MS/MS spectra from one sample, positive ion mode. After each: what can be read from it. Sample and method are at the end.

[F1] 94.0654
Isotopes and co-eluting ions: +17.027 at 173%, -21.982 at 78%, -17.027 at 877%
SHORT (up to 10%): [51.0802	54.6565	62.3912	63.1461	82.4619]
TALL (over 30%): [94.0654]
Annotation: Composition C6H8N+; not identified further. This scan alone may not settle the call. tR 317 s. Energy setting: 30.

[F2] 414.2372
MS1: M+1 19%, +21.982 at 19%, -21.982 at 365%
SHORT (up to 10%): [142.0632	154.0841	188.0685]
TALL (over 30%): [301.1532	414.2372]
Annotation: [M+Na]+ of C21H33N3O4; a weak lead is Phe-Leu-Ile, CCC(C)C(NC(=O)C(CC(C)C)NC(=O)C(N)Cc1ccccc1)C(=O)O or something close to it. Estimated probability 0.52. tR 317 s. Energy setting: 30.
Peak formulas, by exact mass: 142.0632 C8H9NNa+; 154.0841 C6H13NNaO2+; 188.0685 C9H11NNaO2+; 301.1532 C15H22N2NaO3+ (C6H11NO lost); 414.2372 precursor

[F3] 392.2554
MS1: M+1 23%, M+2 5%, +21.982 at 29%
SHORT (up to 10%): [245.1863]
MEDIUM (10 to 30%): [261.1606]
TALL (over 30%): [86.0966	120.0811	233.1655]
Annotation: [M+H]+ of C21H33N3O4; a weak lead is Phe-Leu-Ile, CCC(C)C(NC(=O)C(CC(C)C)NC(=O)C(N)Cc1ccccc1)C(=O)O or something close to it. Estimated probability 0.52. tR 319 s. Energy setting: 30.
Peak formulas, by exact mass: 86.0966 C5H12N+; 120.0811 C8H10N+; 233.1655 C14H21N2O+ (C7H13NO3 lost); 245.1863 C12H25N2O3+ (C9H9NO lost); 261.1606 C15H21N2O2+ (C6H13NO2 lost)

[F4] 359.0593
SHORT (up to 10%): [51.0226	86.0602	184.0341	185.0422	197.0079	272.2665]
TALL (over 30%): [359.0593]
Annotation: C12H16NaO11+; most likely C12H16O11 as [M+Na]+. No structure assigned. Another ion of the same compound would help confirm this. Estimated probability 0.89. tR 319 s. Energy setting: 30.
Peak formulas, by exact mass: 51.0226 C4H3+; 185.0422 C6H10NaO5+ (C6H6O6 lost); 197.0079 C8H5O6+ (C4H11NaO5 lost); 359.0593 precursor

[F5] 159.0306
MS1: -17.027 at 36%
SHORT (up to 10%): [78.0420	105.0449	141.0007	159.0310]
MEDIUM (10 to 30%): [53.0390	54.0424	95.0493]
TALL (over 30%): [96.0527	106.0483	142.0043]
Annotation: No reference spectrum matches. No confident formula. Precursor loses NH3 to 142.0043. Fragments with one fitting formula: 95.0493 C6H7O+, 53.0390 C4H5+. tR 320 s. Energy setting: 30.

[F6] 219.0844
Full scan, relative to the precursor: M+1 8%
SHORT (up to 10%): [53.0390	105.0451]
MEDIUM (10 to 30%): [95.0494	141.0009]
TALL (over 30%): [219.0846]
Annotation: Ion formula probably C7H16NaO6+. Another ion of the same compound would help confirm this. tR 327 s. Energy setting: 30.

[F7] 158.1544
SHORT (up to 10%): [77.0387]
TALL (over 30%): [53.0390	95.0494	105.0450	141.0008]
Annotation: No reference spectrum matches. No confident formula. The spectrum may be mixed. tR 328 s. Energy setting: 30.

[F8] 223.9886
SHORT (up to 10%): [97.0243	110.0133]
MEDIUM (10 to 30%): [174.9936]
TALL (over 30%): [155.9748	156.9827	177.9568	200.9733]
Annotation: Likely inorganic or metal-containing ion. Estimated probability 0.80. tR 329 s. Energy setting: 30.

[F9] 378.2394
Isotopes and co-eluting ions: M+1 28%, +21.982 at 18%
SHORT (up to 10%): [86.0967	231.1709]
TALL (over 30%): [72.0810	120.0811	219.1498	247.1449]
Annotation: [M+H]+ of C20H31N3O4; a weak lead is Phe-Leu-Val, CC(C)CC(NC(=O)C(N)Cc1ccccc1)C(=O)NC(C(=O)O)C(C)C or something close to it. Estimated probability 0.53. tR 332 s. Energy setting: 30.
Peak formulas, by exact mass: 72.0810 C4H10N+; 86.0967 C5H12N+; 120.0811 C8H10N+; 219.1498 C13H19N2O+ (C7H13NO3 lost); 231.1709 C11H23N2O3+ (C9H9NO lost); 247.1449 C14H19N2O2+ (C6H13NO2 lost)

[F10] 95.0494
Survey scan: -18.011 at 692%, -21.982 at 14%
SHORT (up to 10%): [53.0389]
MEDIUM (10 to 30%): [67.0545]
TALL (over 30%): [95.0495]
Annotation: C6H7O+; most likely C6H6O as [M+H]+. No structure assigned. Estimated probability 0.86. tR 332 s. Energy setting: 30.
Chance of each structure for C6H6O [M+H]+: Phenol, Oc1ccccc1 (0.41); bicyclo[2.2.0]hex-5-en-2-one, O=C1CC2C=CC12 (0.04); something else (0.55)
Peak formulas, by exact mass: 53.0389 C4H5+ (C2H2O lost); 67.0545 C5H7+ (CO lost); 95.0495 precursor

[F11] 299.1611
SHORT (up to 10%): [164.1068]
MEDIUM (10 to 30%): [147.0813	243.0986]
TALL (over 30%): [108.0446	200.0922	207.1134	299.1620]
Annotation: C14H23N2O5+; most likely C14H22N2O5 as [M+H]+. No structure assigned. Estimated probability 0.71. tR 333 s. Energy setting: 30.
Peak formulas, by exact mass: 108.0446 C6H6NO+ (C8H17NO4 lost); 147.0813 C10H11O+ (C4H12N2O4 lost); 164.1068 C10H14NO+ (C4H9NO4 lost); 200.0922 C9H14NO4+ (C5H9NO lost); 207.1134 C11H15N2O2+ (C3H8O3 lost); 243.0986 C10H15N2O5+ (C4H8 lost); 299.1620 precursor

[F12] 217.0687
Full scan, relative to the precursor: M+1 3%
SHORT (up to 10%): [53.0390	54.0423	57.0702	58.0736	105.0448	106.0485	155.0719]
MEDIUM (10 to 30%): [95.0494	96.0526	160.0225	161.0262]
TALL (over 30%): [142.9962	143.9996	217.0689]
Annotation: Ion formula probably C7H14NaO6+. This spectrum alone may not be enough to confirm it. tR 333 s. Energy setting: 30.

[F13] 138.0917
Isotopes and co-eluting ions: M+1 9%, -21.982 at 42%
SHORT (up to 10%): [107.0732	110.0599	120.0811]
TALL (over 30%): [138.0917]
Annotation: C8H12NO+; most likely C8H11NO as [M+H]+. No structure assigned. Estimated probability 0.81. tR 335 s. Energy setting: 30.
Peak formulas, by exact mass: 107.0732 C7H9N+•; 110.0599 C6H8NO+ (C2H4 lost); 120.0811 C8H10N+ (H2O lost); 138.0917 precursor

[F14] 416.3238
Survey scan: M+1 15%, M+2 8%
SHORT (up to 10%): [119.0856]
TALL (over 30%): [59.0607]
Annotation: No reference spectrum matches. Candidate ion formulas, none certain: C20H42N5O4+ (77% of fragment height). Fragments with one fitting formula: 119.0856 C9H11+, 59.0607 C2H7N2+. tR 336 s. Energy setting: 30.

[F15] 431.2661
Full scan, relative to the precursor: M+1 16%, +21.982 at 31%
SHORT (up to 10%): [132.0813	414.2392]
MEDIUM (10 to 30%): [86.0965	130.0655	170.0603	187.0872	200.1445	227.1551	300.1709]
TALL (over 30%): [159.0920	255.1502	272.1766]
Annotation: [M+H]+ of C23H34N4O4; a weak lead is CCC(C)C(NC(=O)C(N)Cc1c[nH]c2ccccc12)C(=O)NC(CC(C)C)C(=O)O or something close to it. Estimated probability 0.53. tR 340 s. Energy setting: 30.
Chance of each structure for C23H34N4O4 [M+H]+: CCC(C)C(NC(=O)C(N)Cc1c[nH]c2ccccc12)C(=O)NC(CC(C)C)C(=O)O (0.13); CCC(C)C(NC(=O)C(CC(C)C)NC(=O)C(N)Cc1c[nH]c2ccccc12)C(=O)O (0.11); CCC(C)C(NC(=O)C(NC(=O)C(N)Cc1c[nH]c2ccccc12)C(C)CC)C(=O)O (0.09); CC(C)CC(NC(=O)C(CC(C)C)NC(=O)C(N)Cc1c[nH]c2ccccc12)C(=O)O (0.09); something else (0.58)
Peak formulas, by exact mass: 86.0965 C5H12N+; 130.0655 C9H8N+; 132.0813 C9H10N+; 159.0920 C10H11N2+; 170.0603 C11H8NO+; 187.0872 C11H11N2O+; 200.1445 C14H18N+; 227.1551 C15H19N2+; 255.1502 C16H19N2O+ (C7H16N2O3 lost); 272.1766 C16H22N3O+ (C7H13NO3 lost); 300.1709 C17H22N3O2+ (C6H13NO2 lost); 414.2392 C23H32N3O4+ (NH3 lost)

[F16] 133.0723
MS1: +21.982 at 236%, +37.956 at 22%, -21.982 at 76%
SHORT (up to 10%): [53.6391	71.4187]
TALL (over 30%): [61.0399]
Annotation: C3H9N4O2+; most likely C3H8N4O2 as [M+H]+. No structure assigned. This scan alone may not settle the call. Estimated probability 0.73. tR 342 s. Energy setting: 30.
Chance of each structure for C3H8N4O2 [M+H]+: methylenediurea, NC(=O)NCNC(N)=O (0.30); CN(CCNN=O)N=O (in silico) (0.03); something else (0.67)

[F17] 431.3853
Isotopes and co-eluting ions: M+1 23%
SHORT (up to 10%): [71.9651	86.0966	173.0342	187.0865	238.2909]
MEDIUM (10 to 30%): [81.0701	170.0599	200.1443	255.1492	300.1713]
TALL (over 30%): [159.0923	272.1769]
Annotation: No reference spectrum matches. No confident formula. Fragments with one fitting formula: 159.0923 C10H11N2+, 86.0966 C5H12N+, 81.0701 C6H9+. tR 342 s. Energy setting: 30.

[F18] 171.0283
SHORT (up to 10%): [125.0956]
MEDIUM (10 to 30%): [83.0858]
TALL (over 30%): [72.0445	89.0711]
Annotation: Ion formula probably C3H8KN4O2+. Another ion of the same compound would help confirm this. tR 342 s. Energy setting: 30.

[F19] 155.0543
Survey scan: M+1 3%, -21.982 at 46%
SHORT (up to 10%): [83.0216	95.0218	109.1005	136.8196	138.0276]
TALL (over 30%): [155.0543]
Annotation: Likely methylenediurea, NC(=O)NCNC(N)=O (C3H8N4O2, [M+Na]+). Estimated probability 0.74. tR 344 s. Energy setting: 30.
Chance of each structure for C3H8N4O2 [M+Na]+: methylenediurea, NC(=O)NCNC(N)=O (0.74); something else (0.26)
Peak formulas, by exact mass: 95.0218 C2H4N2NaO+ (CH4N2O lost); 138.0276 C3H5N3NaO2+ (NH3 lost); 155.0543 precursor

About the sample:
Organism: Homo sapiens
Instrument: Thermo Q Exactive Plus Orbitrap
Method: HILIC, positive mode
Material: jejunum lumen supernatant
Time: time point 2
This injection: factor: Time point 2
Dataset: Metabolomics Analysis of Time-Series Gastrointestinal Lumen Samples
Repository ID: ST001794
